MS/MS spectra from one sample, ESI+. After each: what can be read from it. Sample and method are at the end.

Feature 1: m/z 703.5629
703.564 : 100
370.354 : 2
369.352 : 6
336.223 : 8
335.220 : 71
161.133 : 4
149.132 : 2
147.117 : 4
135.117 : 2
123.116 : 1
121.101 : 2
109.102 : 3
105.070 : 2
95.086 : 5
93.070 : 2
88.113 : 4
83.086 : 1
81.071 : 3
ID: Likely formula C45H76O4 ([M+Na]+, ion C45H76NaO4+). (p = 0.79). Retention time: 11.3 min.
Fragment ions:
- m/z 81.071 C6H9+
- m/z 95.086 C7H11+
- m/z 147.117 C11H15+
- m/z 161.133 C12H17+
- m/z 335.220 C18H32NaO4+
- m/z 703.564 precursor

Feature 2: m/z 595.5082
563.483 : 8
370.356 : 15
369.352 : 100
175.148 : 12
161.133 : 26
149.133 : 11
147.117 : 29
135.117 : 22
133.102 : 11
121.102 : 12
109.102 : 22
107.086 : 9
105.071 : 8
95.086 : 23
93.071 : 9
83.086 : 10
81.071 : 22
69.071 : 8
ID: Tentative formulas, best first: C40H67O3+ (95% of fragment height). If right, neutral C40H66O3, [M+H]+. Under C40H67O3+: fragments: 563.483 C39H63O2+, 369.352 C27H45+, 175.148 C13H19+, 161.133 C12H17+, 149.133 C11H17+, 147.117 C11H15+, 135.117 C10H15+, 133.102 C10H13+, 121.102 C9H13+, 109.102 C8H13+, 107.086 C8H11+, 105.071 C8H9+, 95.086 C7H11+, 93.071 C7H9+, 83.086 C6H11+, 81.071 C6H9+, 69.071 C5H9+. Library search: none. Retention time: 11.4 min.

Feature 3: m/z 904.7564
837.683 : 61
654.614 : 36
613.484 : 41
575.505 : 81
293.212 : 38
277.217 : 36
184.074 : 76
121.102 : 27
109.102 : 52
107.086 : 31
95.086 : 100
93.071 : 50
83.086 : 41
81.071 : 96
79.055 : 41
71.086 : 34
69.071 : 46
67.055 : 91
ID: Small ions: 121.102 C9H13+, 109.102 C8H13+, 107.086 C8H11+, 95.086 C7H11+, 93.071 C7H9+, 83.086 C6H11+, 81.071 C6H9+, 79.055 C6H7+, 71.086 C5H11+, 69.071 C5H9+, 67.055 C5H7+. No formula scored well. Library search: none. Retention time: 11.3 min.

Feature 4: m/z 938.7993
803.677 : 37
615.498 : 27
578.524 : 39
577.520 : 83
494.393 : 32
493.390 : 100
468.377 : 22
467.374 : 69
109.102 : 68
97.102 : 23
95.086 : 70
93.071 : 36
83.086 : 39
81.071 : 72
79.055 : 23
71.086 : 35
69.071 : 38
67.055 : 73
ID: Small ions: 109.102 C8H13+, 97.102 C7H13+, 95.086 C7H11+, 93.071 C7H9+, 83.086 C6H11+, 81.071 C6H9+, 79.055 C6H7+, 71.086 C5H11+, 69.071 C5H9+, 67.055 C5H7+. No formula scored well. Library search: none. Retention time: 11.4 min.

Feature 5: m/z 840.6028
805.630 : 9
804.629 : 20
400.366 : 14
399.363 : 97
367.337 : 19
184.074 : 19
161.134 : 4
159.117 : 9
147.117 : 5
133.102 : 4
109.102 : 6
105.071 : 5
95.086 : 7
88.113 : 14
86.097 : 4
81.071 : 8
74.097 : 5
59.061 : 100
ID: Neutral losses: HCl to 804.629. Small ions: 159.117 C12H15+, 109.102 C8H13+, 95.086 C7H11+, 88.113 C5H14N+, 81.071 C6H9+, 59.061 C2H7N2+. No formula scored well. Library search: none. Retention time: 11.4 min.

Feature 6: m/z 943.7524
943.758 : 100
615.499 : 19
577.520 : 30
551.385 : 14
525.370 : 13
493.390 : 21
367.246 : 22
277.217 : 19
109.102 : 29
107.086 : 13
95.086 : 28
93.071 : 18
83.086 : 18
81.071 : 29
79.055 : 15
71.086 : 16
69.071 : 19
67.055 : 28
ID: Small ions: 109.102 C8H13+, 107.086 C8H11+, 95.086 C7H11+, 93.071 C7H9+, 83.086 C6H11+, 81.071 C6H9+, 79.055 C6H7+, 71.086 C5H11+, 69.071 C5H9+, 67.055 C5H7+. No formula scored well. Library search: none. Retention time: 11.4 min.

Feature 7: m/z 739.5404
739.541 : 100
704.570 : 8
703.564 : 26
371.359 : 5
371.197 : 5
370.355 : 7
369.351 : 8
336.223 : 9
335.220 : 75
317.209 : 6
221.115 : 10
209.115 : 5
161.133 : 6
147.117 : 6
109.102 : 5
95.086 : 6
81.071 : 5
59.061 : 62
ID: Neutral losses: HCl to 703.564. Small ions: 161.133 C12H17+, 147.117 C11H15+, 109.102 C8H13+, 95.086 C7H11+, 81.071 C6H9+, 59.061 C2H7N2+. No formula scored well. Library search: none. Retention time: 11.4 min.

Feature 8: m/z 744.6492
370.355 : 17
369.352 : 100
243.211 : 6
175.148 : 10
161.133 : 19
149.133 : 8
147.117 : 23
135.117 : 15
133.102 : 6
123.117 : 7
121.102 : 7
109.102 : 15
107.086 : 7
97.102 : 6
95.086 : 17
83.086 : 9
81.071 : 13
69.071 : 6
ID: Likely formula C47H82O5 ([M+NH4]+, ion C47H86NO5+). (p = 0.78). Retention time: 11.4 min.
Fragment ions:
- m/z 69.071 C5H9+
- m/z 81.071 C6H9+
- m/z 83.086 C6H11+
- m/z 95.086 C7H11+
- m/z 97.102 C7H13+
- m/z 107.086 C8H11+
- m/z 109.102 C8H13+
- m/z 121.102 C9H13+
- m/z 123.117 C9H15+
- m/z 133.102 C10H13+
- m/z 135.117 C10H15+
- m/z 147.117 C11H15+
- m/z 149.133 C11H17+
- m/z 161.133 C12H17+
- m/z 175.148 C13H19+
- m/z 243.211 C18H27+
- m/z 369.352 C27H45+

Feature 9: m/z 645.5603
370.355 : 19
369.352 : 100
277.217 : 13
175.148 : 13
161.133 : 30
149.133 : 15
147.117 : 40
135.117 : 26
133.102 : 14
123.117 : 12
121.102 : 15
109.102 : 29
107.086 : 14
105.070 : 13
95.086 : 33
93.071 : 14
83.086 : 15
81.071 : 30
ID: Probably CE 18:4, C45H72O2, as [M+H]+. (p = 0.76). Retention time: 11.4 min.
Fragment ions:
- m/z 81.071 C6H9+
- m/z 83.086 C6H11+
- m/z 93.071 C7H9+
- m/z 95.086 C7H11+
- m/z 105.070 C8H9+
- m/z 107.086 C8H11+
- m/z 109.102 C8H13+
- m/z 121.102 C9H13+
- m/z 123.117 C9H15+
- m/z 133.102 C10H13+
- m/z 135.117 C10H15+
- m/z 147.117 C11H15+
- m/z 149.133 C11H17+
- m/z 161.133 C12H17+
- m/z 175.148 C13H19+
- m/z 277.217 C18H29O2+
- m/z 369.352 C27H45+

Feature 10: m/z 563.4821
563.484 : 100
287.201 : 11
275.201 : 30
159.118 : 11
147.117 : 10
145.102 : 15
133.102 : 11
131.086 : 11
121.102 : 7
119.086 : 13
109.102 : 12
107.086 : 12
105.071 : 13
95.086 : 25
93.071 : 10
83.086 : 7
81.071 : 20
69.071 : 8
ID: Tentative formulas, best first: C39H63O2+ (96% of fragment height). Under C39H63O2+: assigned ions: 287.201 C19H27O2+, 275.201 C18H27O2+, 159.118 C12H15+, 147.117 C11H15+, 145.102 C11H13+, 133.102 C10H13+, 131.086 C10H11+, 121.102 C9H13+, 119.086 C9H11+, 109.102 C8H13+, 107.086 C8H11+, 105.071 C8H9+, 95.086 C7H11+, 93.071 C7H9+, 83.086 C6H11+, 81.071 C6H9+, 69.071 C5H9+. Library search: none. Retention time: 11.4 min.

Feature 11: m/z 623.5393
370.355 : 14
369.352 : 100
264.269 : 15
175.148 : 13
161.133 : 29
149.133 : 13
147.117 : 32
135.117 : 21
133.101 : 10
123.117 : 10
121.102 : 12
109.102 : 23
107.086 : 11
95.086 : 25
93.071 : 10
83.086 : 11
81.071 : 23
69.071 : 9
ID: Tentatively the lipid CE 15:2;O (C42H70O3, [M+H]+). (p = 0.53). Retention time: 11.4 min.
Fragment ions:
- m/z 69.071 C5H9+
- m/z 81.071 C6H9+
- m/z 83.086 C6H11+
- m/z 93.071 C7H9+
- m/z 95.086 C7H11+
- m/z 107.086 C8H11+
- m/z 109.102 C8H13+
- m/z 121.102 C9H13+
- m/z 123.117 C9H15+
- m/z 133.101 C10H13+
- m/z 135.117 C10H15+
- m/z 147.117 C11H15+
- m/z 149.133 C11H17+
- m/z 161.133 C12H17+
- m/z 175.148 C13H19+
- m/z 369.352 C27H45+

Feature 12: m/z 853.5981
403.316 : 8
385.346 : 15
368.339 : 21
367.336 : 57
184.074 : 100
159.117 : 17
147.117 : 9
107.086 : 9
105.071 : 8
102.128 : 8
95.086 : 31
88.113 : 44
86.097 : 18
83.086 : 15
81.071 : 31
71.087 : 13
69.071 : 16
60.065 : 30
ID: Small ions: 159.117 C12H15+, 147.117 C11H15+, 107.086 C8H11+, 105.071 C8H9+, 102.128 C6H16N+, 95.086 C7H11+, 88.113 C5H14N+, 86.097 C5H12N+, 83.086 C6H11+, 81.071 C6H9+, 71.087 C5H11+, 69.071 C5H9+. No formula scored well. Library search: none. Retention time: 11.4 min.

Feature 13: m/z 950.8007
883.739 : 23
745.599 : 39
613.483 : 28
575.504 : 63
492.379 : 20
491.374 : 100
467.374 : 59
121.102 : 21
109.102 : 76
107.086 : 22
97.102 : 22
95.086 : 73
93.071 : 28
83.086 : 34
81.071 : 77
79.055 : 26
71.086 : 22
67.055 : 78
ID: Small ions: 121.102 C9H13+, 109.102 C8H13+, 107.086 C8H11+, 97.102 C7H13+, 95.086 C7H11+, 93.071 C7H9+, 83.086 C6H11+, 81.071 C6H9+, 79.055 C6H7+, 71.086 C5H11+, 67.055 C5H7+. No formula scored well. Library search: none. Retention time: 11.5 min.

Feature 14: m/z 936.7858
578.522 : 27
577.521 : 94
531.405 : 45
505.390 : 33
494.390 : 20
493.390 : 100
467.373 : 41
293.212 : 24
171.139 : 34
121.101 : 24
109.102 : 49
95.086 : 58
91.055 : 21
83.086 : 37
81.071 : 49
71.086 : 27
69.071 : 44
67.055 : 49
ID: Best ion formula, uncertain: C56H106NO9+. Another ion of the same compound would help confirm this. (p = 0.58). Retention time: 11.4 min.
Fragment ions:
- m/z 67.055 C5H7+
- m/z 69.071 C5H9+
- m/z 71.086 C5H11+
- m/z 81.071 C6H9+
- m/z 83.086 C6H11+
- m/z 91.055 C7H7+
- m/z 95.086 C7H11+
- m/z 109.102 C8H13+
- m/z 121.101 C9H13+
- m/z 171.139 C10H19O2+
- m/z 293.212 C18H29O3+
- m/z 467.373 C28H51O5+
- m/z 493.390 C30H53O5+
- m/z 505.390 C31H53O5+
- m/z 577.521 C37H69O4+

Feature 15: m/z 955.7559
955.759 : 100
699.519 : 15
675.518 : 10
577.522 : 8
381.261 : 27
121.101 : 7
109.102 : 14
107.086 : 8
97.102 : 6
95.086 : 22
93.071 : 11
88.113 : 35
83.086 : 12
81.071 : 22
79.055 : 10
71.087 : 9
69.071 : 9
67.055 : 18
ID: Small ions: 121.101 C9H13+, 109.102 C8H13+, 107.086 C8H11+, 97.102 C7H13+, 95.086 C7H11+, 93.071 C7H9+, 88.113 C5H14N+, 83.086 C6H11+, 81.071 C6H9+, 79.055 C6H7+, 71.087 C5H11+, 69.071 C5H9+, 67.055 C5H7+. No formula scored well. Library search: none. Retention time: 11.4 min.

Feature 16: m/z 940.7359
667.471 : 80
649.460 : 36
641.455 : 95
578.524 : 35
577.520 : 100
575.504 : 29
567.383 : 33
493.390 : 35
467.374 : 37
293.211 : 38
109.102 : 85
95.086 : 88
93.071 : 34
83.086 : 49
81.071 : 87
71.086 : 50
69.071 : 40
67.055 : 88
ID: Small ions: 109.102 C8H13+, 95.086 C7H11+, 93.071 C7H9+, 83.086 C6H11+, 81.071 C6H9+, 71.086 C5H11+, 69.071 C5H9+, 67.055 C5H7+. No formula scored well. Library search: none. Retention time: 11.5 min.

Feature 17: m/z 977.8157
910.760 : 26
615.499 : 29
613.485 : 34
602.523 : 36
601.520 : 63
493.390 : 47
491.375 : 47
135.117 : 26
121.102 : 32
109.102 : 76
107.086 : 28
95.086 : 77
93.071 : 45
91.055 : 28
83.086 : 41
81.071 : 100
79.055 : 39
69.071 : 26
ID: Small ions: 135.117 C10H15+, 121.102 C9H13+, 109.102 C8H13+, 107.086 C8H11+, 95.086 C7H11+, 93.071 C7H9+, 91.055 C7H7+, 83.086 C6H11+, 81.071 C6H9+, 79.055 C6H7+, 69.071 C5H9+. No formula scored well. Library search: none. Retention time: 11.4 min.

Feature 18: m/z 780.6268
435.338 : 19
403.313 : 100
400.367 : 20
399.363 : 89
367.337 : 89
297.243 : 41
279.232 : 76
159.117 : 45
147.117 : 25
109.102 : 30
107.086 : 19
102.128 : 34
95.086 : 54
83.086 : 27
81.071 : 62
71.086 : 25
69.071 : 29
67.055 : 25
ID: Small ions: 159.117 C12H15+, 147.117 C11H15+, 109.102 C8H13+, 107.086 C8H11+, 102.128 C6H16N+, 95.086 C7H11+, 83.086 C6H11+, 81.071 C6H9+, 71.086 C5H11+, 69.071 C5H9+, 67.055 C5H7+. No formula scored well. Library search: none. Retention time: 11.3 min.

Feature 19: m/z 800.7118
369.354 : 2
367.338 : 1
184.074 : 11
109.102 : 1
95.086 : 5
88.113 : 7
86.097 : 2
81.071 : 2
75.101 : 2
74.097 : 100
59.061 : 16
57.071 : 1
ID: Small ions: 95.086 C7H11+, 88.113 C5H14N+, 74.097 C4H12N+, 59.061 C2H7N2+. No formula scored well. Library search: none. Retention time: 11.4 min.

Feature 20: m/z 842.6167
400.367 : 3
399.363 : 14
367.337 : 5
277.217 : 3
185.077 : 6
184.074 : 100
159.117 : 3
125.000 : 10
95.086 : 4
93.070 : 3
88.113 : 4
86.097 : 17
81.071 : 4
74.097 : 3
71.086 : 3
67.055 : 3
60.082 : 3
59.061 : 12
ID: Small ions: 86.097 C5H12N+, 59.061 C2H7N2+. No formula scored well. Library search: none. Retention time: 11.3 min.

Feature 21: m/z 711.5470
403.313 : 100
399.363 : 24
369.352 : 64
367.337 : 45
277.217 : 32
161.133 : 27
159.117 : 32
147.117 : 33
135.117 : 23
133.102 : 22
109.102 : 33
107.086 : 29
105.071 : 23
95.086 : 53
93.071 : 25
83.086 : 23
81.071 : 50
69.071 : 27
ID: Small ions: 161.133 C12H17+, 159.117 C12H15+, 147.117 C11H15+, 135.117 C10H15+, 133.102 C10H13+, 109.102 C8H13+, 107.086 C8H11+, 105.071 C8H9+, 95.086 C7H11+, 93.071 C7H9+, 83.086 C6H11+, 81.071 C6H9+, 69.071 C5H9+. Tentative formulas, best first: C45H76O4P+ (100% of fragment height). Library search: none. Retention time: 11.3 min.

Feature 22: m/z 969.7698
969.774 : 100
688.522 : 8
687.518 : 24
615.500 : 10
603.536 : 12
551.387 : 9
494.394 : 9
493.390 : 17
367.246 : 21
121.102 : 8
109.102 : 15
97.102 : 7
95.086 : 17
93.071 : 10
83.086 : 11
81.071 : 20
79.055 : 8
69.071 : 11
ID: Small ions: 121.102 C9H13+, 109.102 C8H13+, 97.102 C7H13+, 95.086 C7H11+, 93.071 C7H9+, 83.086 C6H11+, 81.071 C6H9+, 79.055 C6H7+, 69.071 C5H9+. No formula scored well. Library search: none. Retention time: 11.4 min.

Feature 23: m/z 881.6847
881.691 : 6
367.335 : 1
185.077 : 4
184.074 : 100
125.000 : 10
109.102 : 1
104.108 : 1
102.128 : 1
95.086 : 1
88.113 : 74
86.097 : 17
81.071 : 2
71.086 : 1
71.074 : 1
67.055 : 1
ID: Small ions: 88.113 C5H14N+, 86.097 C5H12N+. No formula scored well. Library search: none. Retention time: 11.4 min.

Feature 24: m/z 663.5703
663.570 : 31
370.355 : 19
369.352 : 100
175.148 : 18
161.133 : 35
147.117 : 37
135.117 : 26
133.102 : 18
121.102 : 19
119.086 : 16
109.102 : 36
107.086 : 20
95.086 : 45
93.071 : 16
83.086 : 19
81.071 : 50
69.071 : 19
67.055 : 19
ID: Likely formula C45H74O3 ([M+H]+, ion C45H75O3+). (p = 0.95). Retention time: 11.3 min.
Fragment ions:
- m/z 67.055 C5H7+
- m/z 69.071 C5H9+
- m/z 81.071 C6H9+
- m/z 83.086 C6H11+
- m/z 93.071 C7H9+
- m/z 95.086 C7H11+
- m/z 107.086 C8H11+
- m/z 109.102 C8H13+
- m/z 119.086 C9H11+
- m/z 121.102 C9H13+
- m/z 133.102 C10H13+
- m/z 135.117 C10H15+
- m/z 147.117 C11H15+
- m/z 161.133 C12H17+
- m/z 175.148 C13H19+
- m/z 369.352 C27H45+
- m/z 663.570 precursor

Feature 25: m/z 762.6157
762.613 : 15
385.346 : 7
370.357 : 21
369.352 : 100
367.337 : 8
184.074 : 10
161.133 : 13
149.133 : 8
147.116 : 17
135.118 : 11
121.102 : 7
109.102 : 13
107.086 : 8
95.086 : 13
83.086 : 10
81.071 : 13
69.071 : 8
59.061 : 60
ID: Small ions: 161.133 C12H17+, 149.133 C11H17+, 135.118 C10H15+, 121.102 C9H13+, 109.102 C8H13+, 107.086 C8H11+, 95.086 C7H11+, 83.086 C6H11+, 81.071 C6H9+, 69.071 C5H9+, 59.061 C2H7N2+. No formula scored well. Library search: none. Retention time: 11.4 min.

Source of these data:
Organism or sample type: Homo sapiens
Material: plasma
Extract: chloroform/methanol (2:1)
Title: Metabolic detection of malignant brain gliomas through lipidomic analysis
Tags: Malignant brain gliomas, Lipidomics
